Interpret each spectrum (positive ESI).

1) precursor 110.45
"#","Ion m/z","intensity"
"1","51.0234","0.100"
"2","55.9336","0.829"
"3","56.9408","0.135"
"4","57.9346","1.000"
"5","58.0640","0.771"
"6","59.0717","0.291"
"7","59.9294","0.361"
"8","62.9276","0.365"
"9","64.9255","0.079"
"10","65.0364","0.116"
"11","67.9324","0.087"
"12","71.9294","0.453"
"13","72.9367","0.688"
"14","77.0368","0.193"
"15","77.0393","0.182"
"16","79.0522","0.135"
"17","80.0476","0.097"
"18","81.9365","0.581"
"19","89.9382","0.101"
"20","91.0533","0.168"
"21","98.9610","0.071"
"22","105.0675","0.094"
Formula: undetermined. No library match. Observed at 24.1 min.

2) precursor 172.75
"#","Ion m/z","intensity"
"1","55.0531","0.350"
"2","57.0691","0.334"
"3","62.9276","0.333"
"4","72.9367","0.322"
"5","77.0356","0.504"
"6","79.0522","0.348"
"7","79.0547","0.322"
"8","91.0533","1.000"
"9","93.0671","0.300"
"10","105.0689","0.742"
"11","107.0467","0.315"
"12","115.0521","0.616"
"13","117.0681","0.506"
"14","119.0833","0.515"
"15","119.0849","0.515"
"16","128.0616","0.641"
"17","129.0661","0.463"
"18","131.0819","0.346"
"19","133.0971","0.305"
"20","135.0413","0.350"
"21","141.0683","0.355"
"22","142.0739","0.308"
Formula: undetermined. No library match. Observed at 24.1 min.

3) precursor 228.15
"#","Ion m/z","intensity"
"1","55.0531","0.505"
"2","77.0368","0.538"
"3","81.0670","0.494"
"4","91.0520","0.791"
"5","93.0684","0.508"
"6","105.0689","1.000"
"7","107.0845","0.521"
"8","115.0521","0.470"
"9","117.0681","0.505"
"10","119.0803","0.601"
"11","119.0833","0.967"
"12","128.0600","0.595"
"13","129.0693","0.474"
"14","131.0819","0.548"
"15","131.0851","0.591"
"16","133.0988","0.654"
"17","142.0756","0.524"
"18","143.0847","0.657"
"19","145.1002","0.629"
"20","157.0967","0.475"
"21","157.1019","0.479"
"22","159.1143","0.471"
Formula: undetermined. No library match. Observed at 24.1 min.

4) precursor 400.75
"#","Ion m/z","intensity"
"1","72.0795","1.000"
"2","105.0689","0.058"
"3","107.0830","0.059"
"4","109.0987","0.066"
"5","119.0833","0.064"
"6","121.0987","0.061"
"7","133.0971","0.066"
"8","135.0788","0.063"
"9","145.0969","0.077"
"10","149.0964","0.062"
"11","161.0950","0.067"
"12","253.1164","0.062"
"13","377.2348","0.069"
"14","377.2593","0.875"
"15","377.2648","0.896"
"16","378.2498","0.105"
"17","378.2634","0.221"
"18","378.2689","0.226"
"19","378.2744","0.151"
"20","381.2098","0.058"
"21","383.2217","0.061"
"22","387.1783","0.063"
Fragments with one fitting formula: 149.0964 C10H13O+. Formula: undetermined. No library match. Observed at 24.1 min.

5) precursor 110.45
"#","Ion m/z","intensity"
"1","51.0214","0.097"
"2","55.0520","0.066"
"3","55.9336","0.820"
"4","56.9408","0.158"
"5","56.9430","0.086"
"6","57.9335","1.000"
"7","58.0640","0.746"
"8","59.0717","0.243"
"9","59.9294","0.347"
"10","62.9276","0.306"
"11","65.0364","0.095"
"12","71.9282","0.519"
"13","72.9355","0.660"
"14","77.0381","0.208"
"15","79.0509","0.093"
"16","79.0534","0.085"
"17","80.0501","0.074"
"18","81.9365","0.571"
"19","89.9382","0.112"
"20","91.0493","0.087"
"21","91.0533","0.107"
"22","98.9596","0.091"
Formula: undetermined. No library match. Observed at 24.1 min.

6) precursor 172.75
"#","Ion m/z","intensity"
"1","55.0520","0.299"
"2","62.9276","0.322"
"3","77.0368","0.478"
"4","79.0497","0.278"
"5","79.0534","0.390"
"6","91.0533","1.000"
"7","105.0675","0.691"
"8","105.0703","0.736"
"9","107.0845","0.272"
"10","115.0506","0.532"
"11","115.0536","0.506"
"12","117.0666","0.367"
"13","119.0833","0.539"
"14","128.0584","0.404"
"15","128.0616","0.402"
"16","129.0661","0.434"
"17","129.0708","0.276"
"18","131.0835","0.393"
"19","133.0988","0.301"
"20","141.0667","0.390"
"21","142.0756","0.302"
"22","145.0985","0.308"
Formula: undetermined. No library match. Observed at 24.1 min.

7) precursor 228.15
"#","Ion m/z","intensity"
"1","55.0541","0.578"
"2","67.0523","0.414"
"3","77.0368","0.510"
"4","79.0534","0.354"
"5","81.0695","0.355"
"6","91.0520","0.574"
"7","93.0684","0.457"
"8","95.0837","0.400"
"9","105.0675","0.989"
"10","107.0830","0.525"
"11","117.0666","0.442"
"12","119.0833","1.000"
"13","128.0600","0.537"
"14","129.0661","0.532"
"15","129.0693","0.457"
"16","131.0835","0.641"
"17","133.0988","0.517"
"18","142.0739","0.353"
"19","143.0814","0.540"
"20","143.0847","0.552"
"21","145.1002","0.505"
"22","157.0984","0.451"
Fragments with one fitting formula: 81.0695 C6H9+, 55.0541 C4H7+. Formula: undetermined. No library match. Observed at 24.1 min.

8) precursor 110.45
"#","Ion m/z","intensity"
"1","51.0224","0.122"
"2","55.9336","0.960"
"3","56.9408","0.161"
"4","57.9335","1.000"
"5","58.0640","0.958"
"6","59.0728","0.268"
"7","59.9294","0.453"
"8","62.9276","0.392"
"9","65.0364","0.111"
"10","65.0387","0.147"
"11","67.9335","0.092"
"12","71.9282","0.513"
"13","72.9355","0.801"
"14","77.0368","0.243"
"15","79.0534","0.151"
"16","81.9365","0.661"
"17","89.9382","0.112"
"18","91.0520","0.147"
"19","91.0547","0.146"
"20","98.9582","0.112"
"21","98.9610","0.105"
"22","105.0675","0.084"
Formula: undetermined. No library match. Observed at 24.2 min.

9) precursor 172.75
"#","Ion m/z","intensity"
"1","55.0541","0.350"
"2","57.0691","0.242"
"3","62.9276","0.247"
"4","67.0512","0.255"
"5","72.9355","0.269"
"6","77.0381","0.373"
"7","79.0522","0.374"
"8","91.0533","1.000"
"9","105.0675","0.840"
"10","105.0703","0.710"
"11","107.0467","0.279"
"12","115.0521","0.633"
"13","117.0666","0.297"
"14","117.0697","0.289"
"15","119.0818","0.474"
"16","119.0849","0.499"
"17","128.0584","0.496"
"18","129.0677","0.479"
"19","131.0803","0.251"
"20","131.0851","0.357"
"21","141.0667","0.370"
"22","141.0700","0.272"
Formula: undetermined. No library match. Observed at 24.2 min.

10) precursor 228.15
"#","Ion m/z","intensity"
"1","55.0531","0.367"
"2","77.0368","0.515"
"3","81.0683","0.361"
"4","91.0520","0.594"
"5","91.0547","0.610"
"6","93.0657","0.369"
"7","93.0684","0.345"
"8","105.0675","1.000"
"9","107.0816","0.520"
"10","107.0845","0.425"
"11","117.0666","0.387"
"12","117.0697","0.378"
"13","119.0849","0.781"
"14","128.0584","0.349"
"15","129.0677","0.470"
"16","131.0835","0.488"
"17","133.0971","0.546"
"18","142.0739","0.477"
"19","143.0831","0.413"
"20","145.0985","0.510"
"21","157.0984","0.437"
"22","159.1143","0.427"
Fragments with one fitting formula: 117.0697 C9H9+, 107.0816 C3H11N2O2+, 91.0547 C7H7+. Formula: undetermined. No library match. Observed at 24.2 min.

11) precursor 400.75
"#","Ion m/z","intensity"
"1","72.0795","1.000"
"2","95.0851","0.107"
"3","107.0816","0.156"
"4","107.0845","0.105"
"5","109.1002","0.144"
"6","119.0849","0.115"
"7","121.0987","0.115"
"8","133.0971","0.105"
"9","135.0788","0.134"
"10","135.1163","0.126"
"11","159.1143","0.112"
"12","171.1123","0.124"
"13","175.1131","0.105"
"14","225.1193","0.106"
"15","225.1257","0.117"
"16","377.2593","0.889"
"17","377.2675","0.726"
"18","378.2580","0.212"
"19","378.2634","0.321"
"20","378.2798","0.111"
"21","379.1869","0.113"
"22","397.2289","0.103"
Fragments with one fitting formula: 107.0816 C3H11N2O2+. Formula: undetermined. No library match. Observed at 24.2 min.

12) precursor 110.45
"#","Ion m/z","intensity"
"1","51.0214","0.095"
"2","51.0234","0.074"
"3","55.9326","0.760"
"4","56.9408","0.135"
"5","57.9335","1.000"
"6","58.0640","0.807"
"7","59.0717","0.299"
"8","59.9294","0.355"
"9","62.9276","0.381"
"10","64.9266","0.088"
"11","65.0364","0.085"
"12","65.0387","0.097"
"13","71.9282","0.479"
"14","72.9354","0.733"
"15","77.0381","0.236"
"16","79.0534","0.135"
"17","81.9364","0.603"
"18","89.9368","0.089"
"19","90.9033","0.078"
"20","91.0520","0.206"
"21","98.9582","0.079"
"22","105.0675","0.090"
Formula: undetermined. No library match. Observed at 24.2 min.

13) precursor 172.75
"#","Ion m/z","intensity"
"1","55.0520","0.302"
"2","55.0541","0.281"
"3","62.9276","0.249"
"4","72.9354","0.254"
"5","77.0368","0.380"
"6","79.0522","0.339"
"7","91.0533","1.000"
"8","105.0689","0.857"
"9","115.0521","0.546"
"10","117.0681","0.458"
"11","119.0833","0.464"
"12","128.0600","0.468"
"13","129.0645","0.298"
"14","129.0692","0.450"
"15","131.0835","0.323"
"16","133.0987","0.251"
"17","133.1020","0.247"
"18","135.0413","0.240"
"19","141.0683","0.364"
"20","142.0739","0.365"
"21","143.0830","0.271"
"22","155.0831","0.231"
Formula: undetermined. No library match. Observed at 24.2 min.

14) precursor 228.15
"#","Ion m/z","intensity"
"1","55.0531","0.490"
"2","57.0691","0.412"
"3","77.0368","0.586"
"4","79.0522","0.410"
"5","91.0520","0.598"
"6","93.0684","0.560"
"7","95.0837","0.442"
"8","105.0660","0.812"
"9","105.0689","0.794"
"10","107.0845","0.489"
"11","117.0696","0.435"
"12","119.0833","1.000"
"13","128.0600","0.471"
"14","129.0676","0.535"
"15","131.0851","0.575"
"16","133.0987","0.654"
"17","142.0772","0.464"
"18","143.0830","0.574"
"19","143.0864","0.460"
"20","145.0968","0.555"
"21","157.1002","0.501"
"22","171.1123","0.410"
Fragments with one fitting formula: 117.0696 C9H9+. Formula: undetermined. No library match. Observed at 24.2 min.

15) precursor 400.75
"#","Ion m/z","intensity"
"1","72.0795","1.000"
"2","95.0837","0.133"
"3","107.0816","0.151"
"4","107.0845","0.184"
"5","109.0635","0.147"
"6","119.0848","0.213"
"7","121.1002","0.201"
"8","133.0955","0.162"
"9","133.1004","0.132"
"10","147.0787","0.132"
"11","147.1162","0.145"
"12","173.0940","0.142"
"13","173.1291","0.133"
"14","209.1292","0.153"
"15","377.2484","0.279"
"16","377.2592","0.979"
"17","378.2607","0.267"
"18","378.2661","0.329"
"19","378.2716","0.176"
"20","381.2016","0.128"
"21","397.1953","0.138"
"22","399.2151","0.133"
Fragments with one fitting formula: 173.1291 C8H17N2O2+, 107.0816 C3H11N2O2+. Formula: undetermined. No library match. Observed at 24.2 min.

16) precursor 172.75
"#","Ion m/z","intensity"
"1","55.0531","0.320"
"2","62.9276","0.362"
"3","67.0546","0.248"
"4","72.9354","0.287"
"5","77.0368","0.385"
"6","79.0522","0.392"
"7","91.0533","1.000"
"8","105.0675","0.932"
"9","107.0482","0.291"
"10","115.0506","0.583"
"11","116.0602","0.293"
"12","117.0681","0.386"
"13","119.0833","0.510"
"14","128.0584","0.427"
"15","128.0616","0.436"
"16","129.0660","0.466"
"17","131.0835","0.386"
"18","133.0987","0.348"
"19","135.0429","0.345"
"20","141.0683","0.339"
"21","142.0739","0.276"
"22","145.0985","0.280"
Formula: undetermined. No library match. Observed at 24.2 min.

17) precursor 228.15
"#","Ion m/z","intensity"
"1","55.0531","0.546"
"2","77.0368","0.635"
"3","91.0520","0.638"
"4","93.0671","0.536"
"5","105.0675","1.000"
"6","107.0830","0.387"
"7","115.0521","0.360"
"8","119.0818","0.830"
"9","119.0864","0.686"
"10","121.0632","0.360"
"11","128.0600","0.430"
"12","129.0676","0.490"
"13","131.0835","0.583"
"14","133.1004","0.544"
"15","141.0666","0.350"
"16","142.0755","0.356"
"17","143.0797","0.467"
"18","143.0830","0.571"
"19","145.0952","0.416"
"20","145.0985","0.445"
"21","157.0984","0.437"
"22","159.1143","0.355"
Formula: undetermined. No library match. Observed at 24.2 min.

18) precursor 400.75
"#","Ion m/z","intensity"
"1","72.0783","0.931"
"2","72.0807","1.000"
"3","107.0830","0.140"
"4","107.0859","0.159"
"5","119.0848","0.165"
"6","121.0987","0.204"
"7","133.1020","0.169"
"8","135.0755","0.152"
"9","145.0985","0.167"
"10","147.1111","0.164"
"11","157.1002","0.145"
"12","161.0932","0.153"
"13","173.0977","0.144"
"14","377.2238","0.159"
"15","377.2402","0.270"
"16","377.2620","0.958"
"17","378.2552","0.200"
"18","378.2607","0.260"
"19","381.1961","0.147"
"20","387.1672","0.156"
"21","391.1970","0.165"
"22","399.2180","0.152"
Fragments with one fitting formula: 107.0859 C8H11+, 72.0807 C4H10N+. Formula: undetermined. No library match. Observed at 24.2 min.

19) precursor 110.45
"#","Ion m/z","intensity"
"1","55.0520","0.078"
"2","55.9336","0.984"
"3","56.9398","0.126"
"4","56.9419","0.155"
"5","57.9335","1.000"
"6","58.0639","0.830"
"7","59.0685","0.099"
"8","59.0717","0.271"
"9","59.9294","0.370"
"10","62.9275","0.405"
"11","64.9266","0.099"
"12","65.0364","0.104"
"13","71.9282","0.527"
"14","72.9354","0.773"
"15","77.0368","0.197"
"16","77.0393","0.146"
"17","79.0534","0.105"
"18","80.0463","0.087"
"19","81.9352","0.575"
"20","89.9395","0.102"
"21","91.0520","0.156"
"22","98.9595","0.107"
Formula: undetermined. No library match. Observed at 24.2 min.

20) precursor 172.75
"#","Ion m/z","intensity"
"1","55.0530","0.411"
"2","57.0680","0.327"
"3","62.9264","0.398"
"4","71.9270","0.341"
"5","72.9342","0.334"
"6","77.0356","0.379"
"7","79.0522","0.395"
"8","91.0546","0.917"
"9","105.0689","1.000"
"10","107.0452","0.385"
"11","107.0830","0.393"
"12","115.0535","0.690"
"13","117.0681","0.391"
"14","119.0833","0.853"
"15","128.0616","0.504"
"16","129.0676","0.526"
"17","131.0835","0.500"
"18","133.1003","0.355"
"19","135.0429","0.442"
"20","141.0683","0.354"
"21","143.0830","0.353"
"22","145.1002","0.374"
Formula: undetermined. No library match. Observed at 24.2 min.

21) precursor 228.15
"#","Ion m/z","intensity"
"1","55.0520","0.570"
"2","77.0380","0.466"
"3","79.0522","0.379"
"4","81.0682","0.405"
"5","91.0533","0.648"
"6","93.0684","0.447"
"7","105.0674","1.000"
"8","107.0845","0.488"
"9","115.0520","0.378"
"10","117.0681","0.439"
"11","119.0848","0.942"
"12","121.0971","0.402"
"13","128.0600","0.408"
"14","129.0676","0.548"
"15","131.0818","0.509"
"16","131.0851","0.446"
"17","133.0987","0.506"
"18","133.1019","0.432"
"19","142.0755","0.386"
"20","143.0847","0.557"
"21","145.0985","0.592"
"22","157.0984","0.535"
Fragments with one fitting formula: 121.0971 C4H13N2O2+. Formula: undetermined. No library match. Observed at 24.2 min.

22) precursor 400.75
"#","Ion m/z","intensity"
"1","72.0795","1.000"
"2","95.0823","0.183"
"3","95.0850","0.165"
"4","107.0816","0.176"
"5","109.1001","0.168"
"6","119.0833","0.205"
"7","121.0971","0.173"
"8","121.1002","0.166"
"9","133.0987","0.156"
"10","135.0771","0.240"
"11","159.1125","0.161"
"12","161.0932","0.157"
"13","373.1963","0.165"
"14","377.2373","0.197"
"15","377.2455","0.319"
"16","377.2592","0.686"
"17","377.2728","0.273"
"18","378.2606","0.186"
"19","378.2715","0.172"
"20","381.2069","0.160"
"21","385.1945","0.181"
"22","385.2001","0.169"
Fragments with one fitting formula: 159.1125 C7H15N2O2+, 121.0971 C4H13N2O2+, 107.0816 C3H11N2O2+. Formula: undetermined. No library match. Observed at 24.2 min.

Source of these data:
Organism listed for the study: Water
Study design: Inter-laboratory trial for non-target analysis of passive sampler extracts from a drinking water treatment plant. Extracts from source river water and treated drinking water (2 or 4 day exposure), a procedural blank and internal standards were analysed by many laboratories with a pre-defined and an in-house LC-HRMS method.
Method: in-house method, reversed-phase LC-HRMS
Material: drinking water passive sampler extract
Keywords: Network
Repository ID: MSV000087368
